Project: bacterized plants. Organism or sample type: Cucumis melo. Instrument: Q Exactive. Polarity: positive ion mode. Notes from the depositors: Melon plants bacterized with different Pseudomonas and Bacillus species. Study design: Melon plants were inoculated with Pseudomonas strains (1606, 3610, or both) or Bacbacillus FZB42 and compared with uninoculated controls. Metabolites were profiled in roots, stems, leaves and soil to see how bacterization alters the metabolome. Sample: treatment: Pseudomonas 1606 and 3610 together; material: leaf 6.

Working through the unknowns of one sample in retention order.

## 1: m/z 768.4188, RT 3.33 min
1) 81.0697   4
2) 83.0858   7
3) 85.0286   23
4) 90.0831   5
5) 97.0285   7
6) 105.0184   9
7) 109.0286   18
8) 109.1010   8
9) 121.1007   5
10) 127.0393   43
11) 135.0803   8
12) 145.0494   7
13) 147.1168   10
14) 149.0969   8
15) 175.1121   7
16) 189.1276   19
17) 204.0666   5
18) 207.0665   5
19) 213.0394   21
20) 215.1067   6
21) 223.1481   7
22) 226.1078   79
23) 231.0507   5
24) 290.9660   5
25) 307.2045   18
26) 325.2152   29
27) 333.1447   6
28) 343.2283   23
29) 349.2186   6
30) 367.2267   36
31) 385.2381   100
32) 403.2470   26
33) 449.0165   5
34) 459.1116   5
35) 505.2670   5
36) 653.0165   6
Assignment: By mass alone: 147.1168 C11H15+, 135.0803 C9H11O+, 127.0393 C6H7O3+, 109.1010 C8H13+, 109.0286 C6H5O2+, 105.0184 C3H5O4+, 97.0285 C5H5O2+, 85.0286 C4H5O2+, 83.0858 C6H11+. No confident formula. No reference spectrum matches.

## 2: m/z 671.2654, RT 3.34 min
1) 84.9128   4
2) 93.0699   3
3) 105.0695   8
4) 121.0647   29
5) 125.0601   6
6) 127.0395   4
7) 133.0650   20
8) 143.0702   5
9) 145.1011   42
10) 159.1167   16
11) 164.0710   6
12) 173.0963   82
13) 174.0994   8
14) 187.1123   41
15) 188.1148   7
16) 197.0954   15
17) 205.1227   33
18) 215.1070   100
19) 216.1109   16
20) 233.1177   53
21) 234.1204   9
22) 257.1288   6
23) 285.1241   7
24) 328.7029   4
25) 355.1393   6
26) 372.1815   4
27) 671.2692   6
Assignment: By mass alone: 159.1167 C12H15+, 145.1011 C11H13+, 125.0601 C7H9O2+, 121.0647 C8H9O+, 105.0695 C8H9+. Candidate ion formulas, none certain: C30H43N2O15+ (score 0.11, explains 93%). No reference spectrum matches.

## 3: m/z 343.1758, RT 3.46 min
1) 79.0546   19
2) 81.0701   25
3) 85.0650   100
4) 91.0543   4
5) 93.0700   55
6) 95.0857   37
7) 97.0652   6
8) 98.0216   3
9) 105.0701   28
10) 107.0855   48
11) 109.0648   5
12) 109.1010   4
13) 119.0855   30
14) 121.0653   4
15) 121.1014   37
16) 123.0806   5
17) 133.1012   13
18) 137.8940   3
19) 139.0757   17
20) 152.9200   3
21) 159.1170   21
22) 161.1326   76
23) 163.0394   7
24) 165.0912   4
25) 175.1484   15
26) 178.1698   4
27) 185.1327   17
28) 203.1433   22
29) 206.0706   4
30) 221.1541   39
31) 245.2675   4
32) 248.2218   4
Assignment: Best ion formula, uncertain: C17H27O7+. Another ion of the same compound would help confirm this. Confidence 0.88.
Peak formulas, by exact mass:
- 221.1541 C14H21O2+
- 203.1433 C14H19O+
- 185.1327 C14H17+
- 175.1484 C13H19+
- 165.0912 C10H13O2+
- 163.0394 C9H7O3+
- 161.1326 C12H17+
- 159.1170 C12H15+
- 139.0757 C8H11O2+
- 133.1012 C10H13+
- 123.0806 C8H11O+
- 121.1014 C9H13+
- 121.0653 C8H9O+
- 119.0855 C9H11+
- 109.1010 C8H13+
- 109.0648 C7H9O+
- 107.0855 C8H11+
- 105.0701 C8H9+
- 97.0652 C6H9O+
- 95.0857 C7H11+
- 93.0700 C7H9+
- 91.0543 C7H7+
- 85.0650 C5H9O+
- 81.0701 C6H9+
- 79.0546 C6H7+

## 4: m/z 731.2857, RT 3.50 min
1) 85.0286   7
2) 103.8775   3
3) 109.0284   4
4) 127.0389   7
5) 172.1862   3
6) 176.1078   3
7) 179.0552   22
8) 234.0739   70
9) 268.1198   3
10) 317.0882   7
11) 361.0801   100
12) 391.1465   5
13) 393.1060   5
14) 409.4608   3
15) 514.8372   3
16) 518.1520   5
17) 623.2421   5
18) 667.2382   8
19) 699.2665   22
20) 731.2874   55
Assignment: By mass alone: 127.0389 C6H7O3+, 85.0286 C4H5O2+. No confident formula. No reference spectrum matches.

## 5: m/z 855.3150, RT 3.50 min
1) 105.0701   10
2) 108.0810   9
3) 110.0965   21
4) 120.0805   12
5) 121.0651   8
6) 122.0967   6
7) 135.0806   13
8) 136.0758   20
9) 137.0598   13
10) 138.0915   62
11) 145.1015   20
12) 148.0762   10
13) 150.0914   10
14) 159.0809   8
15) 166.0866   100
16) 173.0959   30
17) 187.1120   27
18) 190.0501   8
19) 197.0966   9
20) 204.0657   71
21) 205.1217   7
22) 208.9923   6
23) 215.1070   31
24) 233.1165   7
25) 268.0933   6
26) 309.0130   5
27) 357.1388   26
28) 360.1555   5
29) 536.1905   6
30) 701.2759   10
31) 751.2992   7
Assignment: By mass alone: 166.0866 C9H12NO2+, 150.0914 C9H12NO+, 145.1015 C11H13+, 138.0915 C8H12NO+, 136.0758 C8H10NO+, 135.0806 C9H11O+, 122.0967 C8H12N+, 121.0651 C8H9O+, 120.0805 C8H10N+, 110.0965 C7H12N+, 108.0810 C7H10N+, 105.0701 C8H9+. Often a marker: 136.0758 (tyrosine immonium); isomers are possible. No confident formula. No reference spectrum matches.

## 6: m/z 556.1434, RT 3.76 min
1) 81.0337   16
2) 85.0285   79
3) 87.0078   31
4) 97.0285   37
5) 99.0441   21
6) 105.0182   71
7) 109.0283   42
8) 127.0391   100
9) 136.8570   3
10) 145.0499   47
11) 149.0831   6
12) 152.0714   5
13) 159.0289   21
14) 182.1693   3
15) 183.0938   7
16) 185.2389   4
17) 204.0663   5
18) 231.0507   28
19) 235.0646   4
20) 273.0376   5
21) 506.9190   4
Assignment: By mass alone: 159.0289 C6H7O5+, 145.0499 C6H9O4+, 127.0391 C6H7O3+, 109.0283 C6H5O2+, 105.0182 C3H5O4+, 99.0441 C5H7O2+, 97.0285 C5H5O2+, 87.0078 C3H3O3+, 85.0285 C4H5O2+, 81.0337 C5H5O+. Candidate ion formulas, none certain: C31H26NO7S+ (score 0.15, explains 88%). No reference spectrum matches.

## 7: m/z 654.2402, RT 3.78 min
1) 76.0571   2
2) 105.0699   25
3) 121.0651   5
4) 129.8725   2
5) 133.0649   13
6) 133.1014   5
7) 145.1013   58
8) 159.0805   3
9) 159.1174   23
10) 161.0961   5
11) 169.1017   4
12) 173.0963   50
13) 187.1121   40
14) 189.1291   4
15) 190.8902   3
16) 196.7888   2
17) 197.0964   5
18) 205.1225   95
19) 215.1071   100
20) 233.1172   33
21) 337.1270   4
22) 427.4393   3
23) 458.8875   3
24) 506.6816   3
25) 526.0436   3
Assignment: Candidate ion formulas, none certain: C30H40NO15+ (score 0.83, explains 89%). Top candidate: [M+NH4]+ of C30H36O15. Under C30H40NO15+: assigned ions: 233.1172 C14H17O3+, 215.1071 C14H15O2+, 205.1225 C13H17O2+, 197.0964 C14H13O+, 187.1121 C13H15O+, 173.0963 C12H13O+, 169.1017 C13H13+, 161.0961 C11H13O+, 159.1174 C12H15+, 145.1013 C11H13+, 133.1014 C10H13+, 133.0649 C9H9O+, 121.0651 C8H9O+, 105.0699 C8H9+. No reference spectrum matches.

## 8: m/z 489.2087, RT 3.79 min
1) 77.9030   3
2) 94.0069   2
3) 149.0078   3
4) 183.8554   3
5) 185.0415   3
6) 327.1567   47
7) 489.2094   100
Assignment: Ion C24H34NaO9+, likely [M+Na]+ of C24H34O9; structure open. Another ion of the same compound would help confirm this. Confidence 0.86.
Peak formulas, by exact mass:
- 489.2094 C24H34NaO9+ precursor
- 327.1567 C18H24NaO4+
- 185.0415 C6H10NaO5+
- 149.0078 C4H5O6+

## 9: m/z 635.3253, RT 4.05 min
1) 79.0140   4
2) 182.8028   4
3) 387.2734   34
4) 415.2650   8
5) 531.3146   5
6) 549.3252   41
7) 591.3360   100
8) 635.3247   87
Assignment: Mass differences fit CO2 to 591.3360, C3H2O3 to 549.3252. No confident formula. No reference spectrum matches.

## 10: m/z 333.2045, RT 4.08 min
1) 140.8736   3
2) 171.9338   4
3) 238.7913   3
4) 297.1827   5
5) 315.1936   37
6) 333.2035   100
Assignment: Best ion formula, uncertain: C18H30NaO4+. Confidence 0.78.
Peak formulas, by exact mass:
- 333.2035 C18H30NaO4+ precursor
- 315.1936 C18H28NaO3+ (H2O lost)

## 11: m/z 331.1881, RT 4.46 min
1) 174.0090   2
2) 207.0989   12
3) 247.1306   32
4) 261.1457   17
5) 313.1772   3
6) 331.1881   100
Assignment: Best ion formula, uncertain: C18H28NaO4+. Confidence 0.82.
Peak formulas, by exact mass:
- 331.1881 C18H28NaO4+ precursor
- 313.1772 C18H26NaO3+ (H2O lost)
- 261.1457 C14H22NaO3+ (C4H6O lost)
- 247.1306 C13H20NaO3+ (C5H8O lost)
- 207.0989 C10H16NaO3+

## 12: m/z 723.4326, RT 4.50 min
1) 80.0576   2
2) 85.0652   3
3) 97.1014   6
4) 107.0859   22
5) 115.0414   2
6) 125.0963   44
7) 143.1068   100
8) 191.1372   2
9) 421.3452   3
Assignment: Best ion formula, uncertain: C39H63O12+. Likely class: Steroids and steroid derivatives. Confidence 0.86.
Peak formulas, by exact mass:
- 143.1068 C8H15O2+
- 125.0963 C8H13O+
- 107.0859 C8H11+
- 97.1014 C7H13+

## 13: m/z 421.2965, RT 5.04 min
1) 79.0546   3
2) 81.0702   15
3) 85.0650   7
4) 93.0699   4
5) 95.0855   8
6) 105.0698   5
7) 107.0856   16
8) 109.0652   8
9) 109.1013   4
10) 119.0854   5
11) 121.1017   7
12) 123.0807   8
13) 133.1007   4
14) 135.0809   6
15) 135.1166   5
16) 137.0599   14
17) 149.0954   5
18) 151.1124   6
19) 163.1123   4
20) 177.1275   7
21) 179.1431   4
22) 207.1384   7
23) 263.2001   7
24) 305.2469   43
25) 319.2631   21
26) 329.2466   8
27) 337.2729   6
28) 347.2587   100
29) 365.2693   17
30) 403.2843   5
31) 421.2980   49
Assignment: Best ion formula, uncertain: C25H41O5+. Confidence 0.77.
Peak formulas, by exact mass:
- 421.2980 C25H41O5+ precursor
- 403.2843 C25H39O4+ (H2O lost)
- 365.2693 C22H37O4+ (C3H4O lost)
- 347.2587 C22H35O3+ (C3H6O2 lost)
- 337.2729 C21H37O3+ (C4H4O2 lost)
- 329.2466 C22H33O2+ (C3H8O3 lost)
- 319.2631 C21H35O2+
- 305.2469 C20H33O2+
- 263.2001 C17H27O2+
- 207.1384 C13H19O2+
- 179.1431 C12H19O+
- 177.1275 C12H17O+
- 151.1124 C10H15O+
- 149.0954 C10H13O+
- 137.0599 C8H9O2+
- 135.1166 C10H15+
- 135.0809 C9H11O+
- 133.1007 C10H13+
- 123.0807 C8H11O+
- 121.1017 C9H13+
- 119.0854 C9H11+
- 109.1013 C8H13+
- 109.0652 C7H9O+
- 107.0856 C8H11+
- 105.0698 C8H9+
- 95.0855 C7H11+
- 85.0650 C5H9O+
- 81.0702 C6H9+

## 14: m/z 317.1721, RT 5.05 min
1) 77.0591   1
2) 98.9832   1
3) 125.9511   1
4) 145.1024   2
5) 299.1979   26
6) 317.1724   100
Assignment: Best ion formula, uncertain: C17H26NaO4+. Another ion of the same compound would help confirm this.

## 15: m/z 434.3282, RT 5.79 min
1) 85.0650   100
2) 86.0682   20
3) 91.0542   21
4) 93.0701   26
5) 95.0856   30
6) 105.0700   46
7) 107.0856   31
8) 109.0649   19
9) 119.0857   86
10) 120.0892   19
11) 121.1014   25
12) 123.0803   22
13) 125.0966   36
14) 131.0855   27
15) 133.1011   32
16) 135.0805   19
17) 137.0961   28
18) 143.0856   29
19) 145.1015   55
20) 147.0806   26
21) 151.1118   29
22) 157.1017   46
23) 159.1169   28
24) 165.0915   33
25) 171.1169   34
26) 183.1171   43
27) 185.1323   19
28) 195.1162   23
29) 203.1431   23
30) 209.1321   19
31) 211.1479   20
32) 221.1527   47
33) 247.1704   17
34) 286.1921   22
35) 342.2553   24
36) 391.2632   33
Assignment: Best ion formula, uncertain: C26H44NO4+. This spectrum alone may not be enough to confirm it. Confidence 0.61.
Peak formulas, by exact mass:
- 342.2553 C23H34O2+•
- 286.1921 C19H26O2+•
- 247.1704 C16H23O2+
- 211.1479 C16H19+
- 209.1321 C16H17+
- 203.1431 C14H19O+
- 195.1162 C15H15+
- 185.1323 C14H17+
- 183.1171 C14H15+
- 171.1169 C13H15+
- 165.0915 C10H13O2+
- 159.1169 C12H15+
- 157.1017 C12H13+
- 151.1118 C10H15O+
- 147.0806 C10H11O+
- 145.1015 C11H13+
- 143.0856 C11H11+
- 137.0961 C9H13O+
- 135.0805 C9H11O+
- 133.1011 C10H13+
- 131.0855 C10H11+
- 125.0966 C8H13O+
- 123.0803 C8H11O+
- 121.1014 C9H13+
- 119.0857 C9H11+
- 109.0649 C7H9O+
- 107.0856 C8H11+
- 105.0700 C8H9+
- 95.0856 C7H11+
- 93.0701 C7H9+
- 91.0542 C7H7+
- 85.0650 C5H9O+

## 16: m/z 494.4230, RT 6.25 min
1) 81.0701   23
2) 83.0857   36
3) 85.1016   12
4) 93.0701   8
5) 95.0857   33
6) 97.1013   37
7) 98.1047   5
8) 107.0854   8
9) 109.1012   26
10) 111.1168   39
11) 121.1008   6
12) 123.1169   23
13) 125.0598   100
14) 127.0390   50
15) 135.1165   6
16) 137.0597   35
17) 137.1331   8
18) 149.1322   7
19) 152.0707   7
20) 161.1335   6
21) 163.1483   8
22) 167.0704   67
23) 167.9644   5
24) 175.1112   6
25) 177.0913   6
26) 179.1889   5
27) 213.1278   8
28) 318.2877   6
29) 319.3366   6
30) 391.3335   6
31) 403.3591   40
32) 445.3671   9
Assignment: Mass differences fit C3H9NO2 to 403.3591. By mass alone: 163.1483 C12H19+, 152.0707 C8H10NO2+, 149.1322 C11H17+, 137.1331 C10H17+, 135.1165 C10H15+, 127.0390 C6H7O3+, 125.0598 C7H9O2+, 123.1169 C9H15+, 121.1008 C9H13+, 111.1168 C8H15+, 109.1012 C8H13+, 107.0854 C8H11+, 97.1013 C7H13+, 95.0857 C7H11+, 93.0701 C7H9+, 85.1016 C6H13+, 83.0857 C6H11+, 81.0701 C6H9+. No confident formula. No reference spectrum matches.
